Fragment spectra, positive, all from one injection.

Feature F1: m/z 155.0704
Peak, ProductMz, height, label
1, 81.0704, 100, C6H9+ (C2H2O3 lost)
2, 109.0652, 55, C7H9O+ (CH2O2 lost)
3, 85.0652, 26, C5H9O+ (C3H2O2 lost)
4, 55.9351, 23, 
5, 79.0548, 16, C6H7+ (C2H4O3 lost)
6, 146.9610, 14, 
7, 155.0707, 12, C8H11O3+ precursor
8, 128.9507, 10, 
9, 131.9746, 10, 
10, 57.0704, 9, C4H9+ (C4H2O3 lost)
11, 127.0755, 9, C7H11O2+ (CO lost)
12, 67.0548, 8, C5H7+ (C3H4O3 lost)
13, 55.0550, 7, C4H7+
14, 72.9377, 6, 
15, 113.9640, 6, 
16, 111.0807, 5, C7H11O+ (CO2 lost)
17, 71.0498, 5, C4H7O+ (C4H4O2 lost)
18, 51.9407, 5, 
19, 90.9474, 4, 
20, 83.0860, 4, 
21, 93.0697, 4, 
22, 119.9511, 4, 
23, 99.0807, 4, 
24, 66.9068, 3, 
25, 78.0795, 3, 
-> Likely formula C8H10O3 ([M+H]+, ion C8H11O3+). (p = 0.70). RT = 258 s

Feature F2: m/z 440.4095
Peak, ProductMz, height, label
1, 340.3206, 100, 
2, 283.2630, 77, C18H35O2+
3, 440.4094, 61, C27H54NO3+ precursor
4, 102.0917, 36, C5H12NO+
5, 62.0607, 35, C2H8NO+
6, 85.0653, 18, C5H9O+
7, 300.2894, 16, 
8, 57.0706, 11, C4H9+
9, 84.0813, 8, C5H10N+
10, 123.1169, 7, C9H15+
11, 81.0704, 7, C6H9+
12, 83.0860, 4, C6H11+
13, 67.0549, 3, 
14, 95.0860, 3, 
15, 71.0862, 3, 
16, 384.3489, 2, 
17, 128.1070, 2, 
-> Likely formula C27H53NO3 ([M+H]+, ion C27H54NO3+). Class: Fatty Acyls. (p = 0.98). RT = 328 s.
Possible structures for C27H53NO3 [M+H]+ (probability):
- CCCCCCCCCCCCCCCC(=O)OCCN1C(C)(C)CC(O)CC1(C)C (in silico) (0.20)
- other (0.80)

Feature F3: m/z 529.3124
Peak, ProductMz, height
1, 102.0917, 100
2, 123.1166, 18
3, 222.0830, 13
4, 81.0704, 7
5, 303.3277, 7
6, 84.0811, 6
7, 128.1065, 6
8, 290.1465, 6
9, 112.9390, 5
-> Fragments with one fitting formula: 123.1166 C9H15+, 102.0917 C5H12NO+, 84.0811 C5H10N+, 81.0704 C6H9+. No confident formula. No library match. RT = 227 s

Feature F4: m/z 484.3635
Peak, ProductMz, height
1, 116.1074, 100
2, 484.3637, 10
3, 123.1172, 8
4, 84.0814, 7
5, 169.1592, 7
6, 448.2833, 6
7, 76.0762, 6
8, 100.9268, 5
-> Formula candidates: C27H50NO6+ 0.87. If C27H50NO6+: assigned ions: 169.1592 C11H21O+, 123.1172 C9H15+, 116.1074 C6H14NO+, 84.0814 C5H10N+, 76.0762 C3H10NO+. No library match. RT = 239 s

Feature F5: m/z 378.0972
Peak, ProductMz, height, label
1, 360.0867, 100, C21H14NO5+ (H2O lost)
2, 342.0765, 74, C21H12NO4+ (2 H2O lost)
3, 332.0913, 44, 
4, 314.0815, 26, C20H12NO3+ (CH2O2 + H2O lost)
5, 130.0655, 22, C9H8N+
6, 165.0184, 21, C8H5O4+
7, 219.0833, 19, 
8, 330.0762, 14, C20H12NO4+ (CH4O2 lost)
9, 219.0563, 14, 
10, 286.0876, 12, C19H12NO2+ (C2H4O4 lost)
11, 74.0972, 12, 
12, 231.0294, 11, C12H7O5+
13, 243.0291, 10, C13H7O5+
14, 154.0657, 8, C11H8N+
15, 303.3253, 8, 
16, 317.0680, 7, 
17, 102.0911, 7, 
18, 272.0701, 6, 
19, 191.0338, 6, C10H7O4+
20, 304.0958, 5, 
21, 158.0607, 5, C10H8NO+
22, 167.0725, 5, 
23, 243.3040, 5, 
24, 200.9027, 5, 
25, 203.0347, 4, C11H7O4+
-> Ion formula probably C21H16NO6+. (p = 0.80). RT = 229 s.
Possible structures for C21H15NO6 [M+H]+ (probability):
- 2-(2-carboxy-N-(2-carboxyphenyl)anilino)benzoic acid, O=C(O)c1ccccc1N(c1ccccc1C(=O)O)c1ccccc1C(=O)O (0.20)
- 4-(4-carboxy-N-(4-carboxyphenyl)anilino)benzoic acid, O=C(O)c1ccc(N(c2ccc(C(=O)O)cc2)c2ccc(C(=O)O)cc2)cc1 (0.06)
- other (0.74)

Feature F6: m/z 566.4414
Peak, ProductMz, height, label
1, 366.3364, 100, C23H44NO2+
2, 309.2784, 55, 
3, 102.0917, 53, C5H12NO+
4, 123.1170, 42, C9H15+
5, 81.0704, 25, C6H9+
6, 566.4411, 18, C33H60NO6+ precursor
7, 84.0812, 12, C5H10N+
8, 62.0606, 6, C2H8NO+
9, 69.0705, 6, C5H9+
10, 95.0858, 5, C7H11+
11, 57.0707, 5, C4H9+
12, 128.1067, 5, C7H14NO+
13, 392.3533, 5, C25H46NO2+
14, 67.0546, 5, C5H7+
15, 83.0860, 3, 
16, 97.1017, 3, 
17, 85.0653, 3, 
18, 101.0228, 3, 
19, 326.3032, 3, 
20, 79.0548, 3, 
21, 303.3425, 3, 
22, 109.1010, 2, 
23, 112.0901, 2, 
-> Likely formula C33H59NO6 ([M+H]+, ion C33H60NO6+). Class: Fatty Acyls. (p = 0.84). RT = 338 s.
Possible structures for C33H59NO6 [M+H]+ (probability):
- CCCCCCCCC=CCCCCCCCC(=O)OCCN1C(C)(C)CC(OC(=O)CCC(=O)O)CC1(C)C (in silico) (0.18)
- other (0.82)

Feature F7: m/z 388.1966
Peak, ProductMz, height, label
1, 123.1170, 100, C9H15+
2, 81.0704, 72, C6H9+
3, 115.0391, 27, C5H7O3+
4, 138.1279, 26, C9H16N+
5, 56.0501, 20, C3H6N+
6, 58.0658, 17, C3H8N+
7, 70.0658, 12, C4H8N+
8, 69.0704, 11, C5H9+
9, 57.0707, 8, C4H9+
10, 67.0548, 7, C5H7+
11, 241.0577, 7, 
12, 116.0711, 7, C5H10NO2+
13, 74.9188, 7, 
14, 82.0655, 7, C5H8N+
15, 201.9793, 6, 
16, 119.0355, 6, 
17, 94.8690, 6, 
-> Ion formula probably C18H30NO8+. (p = 0.80). RT = 299 s

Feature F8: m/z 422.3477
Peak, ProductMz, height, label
1, 74.0970, 100, C4H12N+
2, 57.0706, 14, C4H9+
3, 221.2342, 13, 
4, 221.2600, 8, 
5, 303.3329, 5, 
6, 193.2083, 4, 
7, 358.2560, 4, 
8, 59.9016, 4, 
-> Ion formula probably C22H48NO6+. (p = 0.71). RT = 224 s.
Possible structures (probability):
- 2-hexadecoxy-3,4,5,6-tetrahydroxyhexanal, CCCCCCCCCCCCCCCCOC(C=O)C(O)C(O)C(O)CO as [M+NH4]+ (0.11)
- CC[N+](C)(C)CCCCOCC(C)(COC)COCC(C)(CO)COCCOC as [M]+ (0.06)
- other (0.83)

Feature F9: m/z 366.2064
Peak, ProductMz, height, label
1, 320.1642, 100, C21H22NO2+ (C2H6O lost)
2, 366.2063, 63, C23H28NO3+ precursor
3, 336.1591, 55, C21H22NO3+ (C2H6 lost)
4, 351.1816, 13, 
5, 334.1794, 9, 
6, 308.1626, 6, 
7, 304.1321, 4, 
8, 114.9854, 3, 
9, 190.8412, 2, 
-> Ion formula probably C23H28NO3+. (p = 0.65). RT = 319 s

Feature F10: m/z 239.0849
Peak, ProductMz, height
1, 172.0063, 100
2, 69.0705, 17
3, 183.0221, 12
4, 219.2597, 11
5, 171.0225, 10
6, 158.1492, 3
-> Neutral losses: C4H8 to 183.0221, C5H8 to 171.0225. Fragments with one fitting formula: 69.0705 C5H9+. No confident formula. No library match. RT = 229 s

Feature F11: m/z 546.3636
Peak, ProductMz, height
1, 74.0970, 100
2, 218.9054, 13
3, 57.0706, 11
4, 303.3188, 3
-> Fragments with one fitting formula: 74.0970 C4H12N+. Formula candidates: C28H52NO9+ 0.31. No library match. RT = 293 s

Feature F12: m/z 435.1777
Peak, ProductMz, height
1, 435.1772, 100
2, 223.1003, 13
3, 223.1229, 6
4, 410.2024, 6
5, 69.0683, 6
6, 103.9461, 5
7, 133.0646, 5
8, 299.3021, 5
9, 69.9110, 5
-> Ion formula C24H28NaO6+; adduct and structure open. This ion alone may not settle the call. RT = 330 s

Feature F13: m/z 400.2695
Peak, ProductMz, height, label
1, 74.0970, 100, C4H12N+
2, 57.0705, 12, C4H9+
3, 221.2929, 11, 
4, 221.3179, 10, 
5, 99.0498, 5, 
6, 60.2622, 5, 
7, 56.6507, 5, 
8, 86.2060, 5, 
9, 194.3418, 5, 
10, 72.6104, 5, 
11, 58.4939, 5, 
-> Ion formula probably C21H38NO6+. (p = 0.88). RT = 290 s

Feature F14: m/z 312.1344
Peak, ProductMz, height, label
1, 213.0656, 100, C12H9N2O2+ (C5H9NO lost)
2, 185.0713, 78, C11H9N2O+
3, 266.1277, 31, 
4, 312.1354, 9, C17H18N3O3+ precursor
5, 227.0814, 7, C13H11N2O2+ (C4H7NO lost)
6, 220.9218, 6, 
7, 184.7827, 4, 
-> Likely CC(C)C(NC(=O)c1cc2c(cn1)[nH]c1ccccc12)C(=O)O (C17H17N3O3, [M+H]+). (p = 0.76). RT = 239 s.
Possible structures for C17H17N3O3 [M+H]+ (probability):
- CC(C)C(NC(=O)c1cc2c(cn1)[nH]c1ccccc12)C(=O)O (0.76)
- other (0.24)

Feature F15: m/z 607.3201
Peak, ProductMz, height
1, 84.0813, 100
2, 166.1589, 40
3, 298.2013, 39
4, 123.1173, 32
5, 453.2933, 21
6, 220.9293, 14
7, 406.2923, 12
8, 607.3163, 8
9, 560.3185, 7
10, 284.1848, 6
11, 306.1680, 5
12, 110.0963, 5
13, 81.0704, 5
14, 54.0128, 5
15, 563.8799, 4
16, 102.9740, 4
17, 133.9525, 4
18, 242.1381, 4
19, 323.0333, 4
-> Fragments with one fitting formula: 166.1589 C11H20N+, 123.1173 C9H15+, 84.0813 C5H10N+. No confident formula. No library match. RT = 249 s

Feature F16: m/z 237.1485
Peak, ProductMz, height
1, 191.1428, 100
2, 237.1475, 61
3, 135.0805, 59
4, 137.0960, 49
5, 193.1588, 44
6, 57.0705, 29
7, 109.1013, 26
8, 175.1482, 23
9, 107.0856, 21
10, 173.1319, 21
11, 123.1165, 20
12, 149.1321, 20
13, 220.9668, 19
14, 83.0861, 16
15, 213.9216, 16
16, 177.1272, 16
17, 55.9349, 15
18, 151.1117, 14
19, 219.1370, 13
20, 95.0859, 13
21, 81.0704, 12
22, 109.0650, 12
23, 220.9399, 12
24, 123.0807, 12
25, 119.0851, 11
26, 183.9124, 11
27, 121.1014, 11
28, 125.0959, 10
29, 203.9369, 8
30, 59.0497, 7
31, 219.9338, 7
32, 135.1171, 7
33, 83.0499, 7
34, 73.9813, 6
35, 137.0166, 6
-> Neutral losses: CO2 to 193.1588, CH2O2 to 191.1428, C2H4O2 to 177.1272, CH2O2 + H2O to 173.1319. Fragments with one fitting formula: 151.1117 C10H15O+, 137.0960 C9H13O+, 135.1171 C10H15+, 135.0805 C9H11O+, 123.0807 C8H11O+, 121.1014 C9H13+, 109.1013 C8H13+, 109.0650 C7H9O+, 107.0856 C8H11+, 95.0859 C7H11+, 83.0861 C6H11+, 81.0704 C6H9+, 59.0497 C3H7O+, 57.0705 C4H9+. No confident formula. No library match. RT = 265 s

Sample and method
Listed for the study as a whole: Botrytis cinerea, Bacillus subtilis
MS platform: Q Exactive HF
Method: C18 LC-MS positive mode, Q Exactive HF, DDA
Data set: Botrytis-Bacillus - Interaction
